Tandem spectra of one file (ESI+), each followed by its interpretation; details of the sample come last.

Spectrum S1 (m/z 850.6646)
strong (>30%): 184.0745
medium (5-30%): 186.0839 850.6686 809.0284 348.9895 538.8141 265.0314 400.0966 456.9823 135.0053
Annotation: C50H93NO7P+; most likely C50H92NO7P as [M+H]+. No structure assigned. Eluted at 457 s.

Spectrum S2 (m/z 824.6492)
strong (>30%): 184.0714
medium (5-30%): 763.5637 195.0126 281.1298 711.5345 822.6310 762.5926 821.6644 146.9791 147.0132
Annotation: Best ion formula, uncertain: C48H91NO7P+. Eluted at 480 s.

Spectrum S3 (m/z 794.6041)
strong (>30%): 184.0726 794.5974 [C46H85NO7P+ precursor]
medium (5-30%): 185.0784 737.5462 [C43H78O7P+ (C3H7N lost)] 605.5513 [C39H73O4+] 735.5380 591.5590 607.5406 247.2464 341.2969
Annotation: Probably PC O-38:5, C46H84NO7P, as [M+H]+. Estimated probability 0.74. Eluted at 481 s.

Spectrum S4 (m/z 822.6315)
strong (>30%): 184.0730
medium (5-30%): 822.6259 764.5534 [C44H79NO7P+ (C4H10 lost)] 629.0466 457.9094 510.3874 601.0021 612.6125 139.1176 172.0363 [C3H11NO5P+]
Annotation: Probably PC O-40:5, C48H88NO7P, as [M+H]+. This scan alone may not settle the call. Estimated probability 0.82. Eluted at 482 s.

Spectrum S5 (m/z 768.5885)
strong (>30%): 184.0735
medium (5-30%): 766.5331 135.0099 563.5502 765.5308 350.9345 709.5385 712.5261 [C40H75NO7P+ (C4H8 lost)] 86.0969 [C5H12N+] 163.1609
Annotation: Probably PC O-36:4, C44H82NO7P, as [M+H]+. Estimated probability 0.74. Eluted at 485 s.

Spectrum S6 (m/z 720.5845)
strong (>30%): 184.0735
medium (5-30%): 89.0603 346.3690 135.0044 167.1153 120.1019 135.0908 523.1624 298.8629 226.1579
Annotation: Best ion formula, uncertain: C40H83NO7P+. This scan alone may not settle the call. Some main peaks are unassigned, so the spectrum may be mixed. Eluted at 485 s.

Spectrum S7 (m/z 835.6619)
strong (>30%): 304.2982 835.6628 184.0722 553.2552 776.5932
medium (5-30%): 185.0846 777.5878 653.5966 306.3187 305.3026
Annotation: Best ion formula, uncertain: C47H93N2NaO6P+. This ion alone may not settle the call. Eluted at 512 s.

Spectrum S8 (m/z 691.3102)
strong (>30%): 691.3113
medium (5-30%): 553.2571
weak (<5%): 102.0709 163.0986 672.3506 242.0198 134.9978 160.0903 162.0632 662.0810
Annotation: Best ion formula, uncertain: C34H54NaO9P2+. This ion alone may not settle the call. Eluted at 513 s.

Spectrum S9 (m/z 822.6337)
strong (>30%): 184.0726
medium (5-30%): 822.6306 [C48H89NO7P+ precursor] 764.5754 [C45H81O7P+•] 617.5897 183.8091 356.8583 420.8653 763.5641 [C45H80O7P+ (C3H9N lost)] 370.7464 447.9128
Annotation: C48H89NO7P+; most likely C48H88NO7P as [M+H]+. No structure assigned. Class: Glycerophospholipids. Estimated probability 0.74. Eluted at 521 s.

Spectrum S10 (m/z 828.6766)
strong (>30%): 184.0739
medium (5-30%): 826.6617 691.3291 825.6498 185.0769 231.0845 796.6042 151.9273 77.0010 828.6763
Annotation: A weak lead: PC O-40:2, C48H94NO7P, [M+H]+. This scan alone may not settle the call. Estimated probability 0.60. Eluted at 527 s.

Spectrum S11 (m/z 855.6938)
strong (>30%): 184.0732
medium (5-30%): 185.0786 796.6163 [C46H87NO7P+ (C3H9N lost)] 852.6693 853.6898 104.1080 [C5H14NO+] 261.9436 327.2218 105.1078 86.0949
Annotation: Best ion formula, uncertain: C49H96N2O7P+. Eluted at 546 s.

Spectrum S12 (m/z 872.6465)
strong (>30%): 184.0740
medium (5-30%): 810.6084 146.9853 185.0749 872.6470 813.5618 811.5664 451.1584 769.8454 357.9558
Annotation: Best ion formula, uncertain: C52H91NO7P+. This scan alone may not settle the call. Estimated probability 0.69. Eluted at 549 s.

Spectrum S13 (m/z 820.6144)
strong (>30%): 184.0739
medium (5-30%): 763.5565 185.0769 820.6201 [C48H87NO7P+ precursor] 146.9831 [C4H4O4P+] 177.0935 617.5813 627.5361 [C41H71O4+] 737.5314 187.0752 [C12H11O2+]
Annotation: A weak lead: PC O-40:6, C48H86NO7P, [M+H]+. This scan alone may not settle the call. Estimated probability 0.67. Eluted at 549 s.

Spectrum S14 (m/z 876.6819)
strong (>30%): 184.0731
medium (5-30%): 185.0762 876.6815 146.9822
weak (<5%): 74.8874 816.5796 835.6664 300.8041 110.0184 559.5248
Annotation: Probably PC O-44:6, C52H94NO7P, as [M+H]+. Estimated probability 0.78. Eluted at 553 s.

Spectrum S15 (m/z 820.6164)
strong (>30%): 184.0732 763.5566
medium (5-30%): 146.9832 [C4H4O4P+] 761.5493 [C45H78O7P+ (C3H9N lost)] 618.5867 632.5542 639.5677 [C43H75O3+] 615.5744 810.6033 190.9481
Annotation: A weak lead: PC O-40:6, C48H86NO7P, [M+H]+. This scan alone may not settle the call. Estimated probability 0.64. Eluted at 570 s.

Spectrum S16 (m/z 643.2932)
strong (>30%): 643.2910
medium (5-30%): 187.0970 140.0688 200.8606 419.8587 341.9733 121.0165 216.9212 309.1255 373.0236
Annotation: Best ion formula, uncertain: C33H50NaO7P2+. This ion alone may not settle the call. Eluted at 582 s.

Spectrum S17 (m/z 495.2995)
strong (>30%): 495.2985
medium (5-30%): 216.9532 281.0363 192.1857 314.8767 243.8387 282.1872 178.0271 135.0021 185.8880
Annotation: The ion is C29H45NaO3P+. This ion alone may not settle the call. Eluted at 584 s.

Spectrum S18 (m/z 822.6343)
strong (>30%): 184.0724
medium (5-30%): 764.5557 [C44H79NO7P+ (C4H10 lost)] 822.6357 [C48H89NO7P+ precursor] 146.9811 762.5416 820.6188 216.9886 [C7H6O6P+] 226.9511 324.3336 411.3525
Annotation: Probably PC O-40:5, C48H88NO7P, as [M+H]+. Estimated probability 0.74. Eluted at 604 s.

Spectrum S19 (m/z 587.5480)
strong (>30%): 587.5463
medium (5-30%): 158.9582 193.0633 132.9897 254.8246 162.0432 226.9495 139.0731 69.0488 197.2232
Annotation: Best ion formula, uncertain: C36H72N2NaO2+. This ion alone may not settle the call. Eluted at 611 s.

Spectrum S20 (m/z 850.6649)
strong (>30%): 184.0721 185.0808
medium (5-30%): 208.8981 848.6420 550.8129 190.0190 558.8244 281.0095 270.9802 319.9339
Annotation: C50H93NO7P+; most likely C50H92NO7P as [M+H]+. No structure assigned. Eluted at 617 s.

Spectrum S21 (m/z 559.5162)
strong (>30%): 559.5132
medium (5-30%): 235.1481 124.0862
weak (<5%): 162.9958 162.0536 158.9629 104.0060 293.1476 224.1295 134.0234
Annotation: Best ion formula, uncertain: C34H68N2NaO2+. This ion alone may not settle the call. Eluted at 630 s.

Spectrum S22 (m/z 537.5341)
strong (>30%): 282.2787 [C18H36NO+] 299.3037 [C18H39N2O+]
medium (5-30%): 283.2817 281.2938 [C18H37N2+] 300.3118 254.8622 310.3138 257.9147 147.0179 166.1632
Annotation: Best ion formula, uncertain: C34H69N2O2+. Estimated probability 0.62. Eluted at 631 s.
Possible structures for C34H68N2O2 [M+H]+ (probability): N-[2-(hexadecanoylamino)ethyl]hexadecanamide, CCCCCCCCCCCCCCCC(=O)NCCNC(=O)CCCCCCCCCCCCCCC 0.29; 2-hexyl-N-[2-(2-hexyldecanoylamino)ethyl]decanamide, CCCCCCCCC(CCCCCC)C(=O)NCCNC(=O)C(CCCCCC)CCCCCCCC 0.03; not listed 0.68

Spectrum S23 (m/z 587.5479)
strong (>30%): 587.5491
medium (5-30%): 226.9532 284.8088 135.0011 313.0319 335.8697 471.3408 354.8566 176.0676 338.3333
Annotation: Best ion formula, uncertain: C36H72N2NaO2+. This ion alone may not settle the call. Eluted at 651 s.

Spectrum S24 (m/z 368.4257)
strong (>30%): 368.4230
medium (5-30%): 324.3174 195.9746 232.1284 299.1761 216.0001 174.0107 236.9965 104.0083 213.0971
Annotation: Best ion formula, uncertain: C25H54N+. This scan alone may not settle the call. Some main peaks are unassigned, so the spectrum may be mixed. Eluted at 672 s.

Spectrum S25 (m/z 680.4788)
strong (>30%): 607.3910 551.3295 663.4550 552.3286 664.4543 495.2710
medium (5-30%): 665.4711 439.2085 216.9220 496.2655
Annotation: Best ion formula, uncertain: C42H67NO4P+. This scan alone may not settle the call. Eluted at 760 s.

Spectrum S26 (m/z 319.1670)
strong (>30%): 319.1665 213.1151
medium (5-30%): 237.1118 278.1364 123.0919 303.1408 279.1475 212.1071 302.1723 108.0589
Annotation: Small ions: 123.0919 C7H11N2+. Eluted at 792 s.

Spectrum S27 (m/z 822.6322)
strong (>30%): 184.0723
medium (5-30%): 158.9603 822.6376 [C46H90NNaO7P+ precursor] 226.9455 763.5674 634.5936 90.9783 [C3NaO2+] 95.0851 [C7H11+] 204.0819 [C15H10N+] 420.8930
Annotation: Best ion formula, uncertain: C46H90NNaO7P+. This ion alone may not settle the call. Estimated probability 0.75. Eluted at 797 s.

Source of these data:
Species: Homo sapiens
Mass spectrometer: maXis
Study design: Cross-sectional and some longitudinal sputum samples from adult patients were profiled by untargeted LC-MS/MS to relate sputum metabolome to disease severity and microbiome. Samples were extracted with ethyl acetate/methanol and with ethanol.
Method: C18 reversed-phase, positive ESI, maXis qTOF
Material: mouth rinse
Project: Cross Sectional CF Sputum Samples
